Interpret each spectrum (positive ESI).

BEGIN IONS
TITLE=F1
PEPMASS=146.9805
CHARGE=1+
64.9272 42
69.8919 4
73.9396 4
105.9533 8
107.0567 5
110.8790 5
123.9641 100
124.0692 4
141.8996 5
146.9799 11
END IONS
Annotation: Likely inorganic or metal-containing ion. Confidence 0.80. Retention time: 44 s.

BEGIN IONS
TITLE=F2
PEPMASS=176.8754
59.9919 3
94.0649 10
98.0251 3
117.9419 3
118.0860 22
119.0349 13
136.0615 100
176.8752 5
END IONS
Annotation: Unknown. Retention time: 47 s.

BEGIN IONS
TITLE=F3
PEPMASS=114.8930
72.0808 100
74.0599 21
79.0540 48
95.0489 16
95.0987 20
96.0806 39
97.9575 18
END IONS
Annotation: Unassigned. Retention time: 51 s.

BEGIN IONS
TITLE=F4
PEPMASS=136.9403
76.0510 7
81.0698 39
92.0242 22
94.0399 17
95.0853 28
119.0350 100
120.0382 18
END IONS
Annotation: Not annotated. Retention time: 53 s.

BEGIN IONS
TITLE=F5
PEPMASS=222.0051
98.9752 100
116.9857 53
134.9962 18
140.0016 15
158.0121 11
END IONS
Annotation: Probably not a sample metabolite as such: calcium adduct ion, CaC6H9NO4Na+. Confidence 0.94. Retention time: 54 s.

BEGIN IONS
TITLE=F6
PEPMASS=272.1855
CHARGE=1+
77.0709 2
81.0699 26 C6H9+
84.0808 10 C5H10N+
95.0853 5 C7H11+
115.0388 9 C5H7O3+
123.1167 27 C9H15+
133.0492 3 C5H9O4+
140.1431 13 C9H18N+
165.7956 2
272.1848 100 precursor
END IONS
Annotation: [M+H]+ of C14H25NO4; a weak lead is COC(=O)CCC(=O)OC1CC(C)(C)NC(C)(C)C1 or something close to it. Confidence 0.51. Retention time: 66 s.
Structure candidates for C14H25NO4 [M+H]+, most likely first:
  38% COC(=O)CCC(=O)OC1CC(C)(C)NC(C)(C)C1
  37% CC1(C)CC(OC(=O)CCCC(=O)O)CC(C)(C)N1
  25% other

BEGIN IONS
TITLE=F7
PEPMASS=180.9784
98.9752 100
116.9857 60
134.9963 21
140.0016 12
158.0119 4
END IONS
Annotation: Likely inorganic or metal-containing ion. Confidence 0.80. Retention time: 67 s.

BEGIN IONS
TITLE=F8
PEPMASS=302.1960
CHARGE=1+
81.0697 14 C6H9+
102.0912 100 C5H12NO+
123.1164 16 C9H15+
138.9378 10
145.0490 13 C6H9O4+
148.8119 10
148.8201 8
148.8283 7
202.1069 12 C9H16NO4+
302.1952 60 precursor
END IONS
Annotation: C15H28NO5+; most likely C15H27NO5 as [M+H]+. No structure assigned. Confidence 0.82. Retention time: 69 s.

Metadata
Acquired on: Thermo Fusion
Sample: method: positive ion mode; material: metabolite standards; run type: standard
Study: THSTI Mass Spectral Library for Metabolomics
